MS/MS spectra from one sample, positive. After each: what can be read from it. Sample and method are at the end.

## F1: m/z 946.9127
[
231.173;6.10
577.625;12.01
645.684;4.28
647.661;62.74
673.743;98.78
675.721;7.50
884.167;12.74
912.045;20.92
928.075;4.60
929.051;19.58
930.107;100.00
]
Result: Tentative composition C61H120NO5+. This scan alone may not settle the call. It comes off at 74.9 min.

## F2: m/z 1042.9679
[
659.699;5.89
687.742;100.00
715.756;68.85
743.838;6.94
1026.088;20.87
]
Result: Tentative composition C67H128NO6+. It comes off at 74.9 min.

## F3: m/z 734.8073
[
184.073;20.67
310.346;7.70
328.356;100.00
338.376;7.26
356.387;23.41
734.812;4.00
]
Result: Tentative formulas, best first: C50H104NO+ 0.54. If C50H104NO+: peaks explained: 356.387 C23H50NO+, 338.376 C23H48N+, 328.356 C21H46NO+, 310.346 C21H44N+. It comes off at 77.0 min.

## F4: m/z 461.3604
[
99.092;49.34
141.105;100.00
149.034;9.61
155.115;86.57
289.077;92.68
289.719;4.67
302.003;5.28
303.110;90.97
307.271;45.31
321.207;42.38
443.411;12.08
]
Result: Composition C29H49O4+; not identified further. This scan alone may not settle the call. Much of the strong signal is not assigned to this ion. It comes off at 75.7 min.

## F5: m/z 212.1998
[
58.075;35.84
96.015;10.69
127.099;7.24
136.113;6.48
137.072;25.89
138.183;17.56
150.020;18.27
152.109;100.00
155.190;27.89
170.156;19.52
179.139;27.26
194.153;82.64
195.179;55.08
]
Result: Tentative composition C13H26NO+. Much of the strong signal is not assigned to this ion. It comes off at 77.2 min.

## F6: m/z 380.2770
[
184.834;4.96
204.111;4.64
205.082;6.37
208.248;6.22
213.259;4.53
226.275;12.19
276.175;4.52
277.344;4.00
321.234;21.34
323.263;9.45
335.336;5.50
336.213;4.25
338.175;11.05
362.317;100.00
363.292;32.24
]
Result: Tentative composition C22H38NO4+. This scan alone may not settle the call. Much of the strong signal is not assigned to this ion. It comes off at 77.8 min.

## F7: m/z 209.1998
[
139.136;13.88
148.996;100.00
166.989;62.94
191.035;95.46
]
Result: Composition C13H25N2+; not identified further. This scan alone may not settle the call. Much of the strong signal is not assigned to this ion. It comes off at 76.4 min.

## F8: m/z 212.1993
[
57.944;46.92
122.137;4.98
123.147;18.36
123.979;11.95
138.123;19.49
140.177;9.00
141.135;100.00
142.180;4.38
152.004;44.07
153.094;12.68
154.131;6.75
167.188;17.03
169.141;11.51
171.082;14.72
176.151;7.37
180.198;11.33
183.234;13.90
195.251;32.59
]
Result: Tentative composition C13H26NO+. This scan alone may not settle the call. Much of the strong signal is not assigned to this ion. It comes off at 76.1 min.

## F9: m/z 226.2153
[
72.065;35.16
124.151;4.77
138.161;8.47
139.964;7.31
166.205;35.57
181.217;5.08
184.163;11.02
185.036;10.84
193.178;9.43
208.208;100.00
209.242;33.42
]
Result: Tentative composition C14H28NO+. Another ion of the same compound would help confirm this. It comes off at 77.2 min.

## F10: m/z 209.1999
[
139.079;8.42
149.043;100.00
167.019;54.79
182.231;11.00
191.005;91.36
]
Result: Composition C13H25N2+; not identified further. This scan alone may not settle the call. Much of the strong signal is not assigned to this ion. It comes off at 77.5 min.

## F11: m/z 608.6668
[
282.314;11.65 C19H40N+
286.309;0.69 C18H40NO+
296.330;4.25 C20H42N+
300.325;1.29 C19H42NO+
352.392;4.50 C24H50N+
356.388;0.55 C23H50NO+
436.487;1.11 C30H62N+ loss of C11H24O
520.579;1.02 C36H74N+ loss of C5H12O
590.657;3.63 C41H84N+ loss of H2O
591.662;0.86
608.668;100.00 C41H86NO+ precursor
]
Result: Tentative composition C41H86NO+. This scan alone may not settle the call. It comes off at 74.4 min.

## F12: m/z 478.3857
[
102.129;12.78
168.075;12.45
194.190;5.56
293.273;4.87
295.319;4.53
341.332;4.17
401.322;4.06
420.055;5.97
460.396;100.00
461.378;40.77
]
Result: Tentative composition C29H52NO4+. This scan alone may not settle the call. Much of the strong signal is not assigned to this ion. It comes off at 75.5 min.

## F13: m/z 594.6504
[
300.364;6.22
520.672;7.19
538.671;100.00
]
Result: Tentative composition C40H84NO+. This scan alone may not settle the call. It comes off at 75.2 min.

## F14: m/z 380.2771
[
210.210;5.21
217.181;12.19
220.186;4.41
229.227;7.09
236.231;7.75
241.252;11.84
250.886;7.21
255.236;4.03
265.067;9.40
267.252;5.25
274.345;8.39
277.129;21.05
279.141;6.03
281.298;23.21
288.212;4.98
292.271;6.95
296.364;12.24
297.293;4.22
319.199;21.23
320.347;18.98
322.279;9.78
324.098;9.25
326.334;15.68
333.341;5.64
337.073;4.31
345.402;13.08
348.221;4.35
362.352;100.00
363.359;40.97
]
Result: Tentative composition C22H38NO4+. It comes off at 76.8 min.

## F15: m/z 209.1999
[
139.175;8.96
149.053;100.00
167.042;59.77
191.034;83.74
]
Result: Composition C13H25N2+; not identified further. This scan alone may not settle the call. Much of the strong signal is not assigned to this ion. It comes off at 75.4 min.

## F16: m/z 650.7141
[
282.314;16.80 C19H40N+
286.309;6.90 C18H40NO+
300.325;10.03 C19H42NO+
328.356;100.00 C21H46NO+
338.377;15.56 C23H48N+
356.388;4.01 C23H50NO+
370.403;13.85 C24H52NO+
408.455;8.77 C28H58N+
412.450;21.47 C27H58NO+
450.501;4.59 C31H64N+
454.496;13.61 C30H64NO+ loss of C14H28
496.543;14.40 C33H70NO+ loss of C11H22
594.652;6.61 C40H84NO+ loss of C4H8
650.716;27.73 C44H92NO+ precursor
]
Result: Tentative composition C44H92NO+. It comes off at 75.3 min.

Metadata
Source: Homo sapiens
MS platform: LTQ Orbitrap Velos
Run details: method: lipidomics, positive mode, HSS T3 column, LTQ Orbitrap Velos; time: 36 h; material: primary human microvascular endothelial cells; extract: MPLEx chloroform phase (lipids); treatment: icMERS-CoV infection
Project: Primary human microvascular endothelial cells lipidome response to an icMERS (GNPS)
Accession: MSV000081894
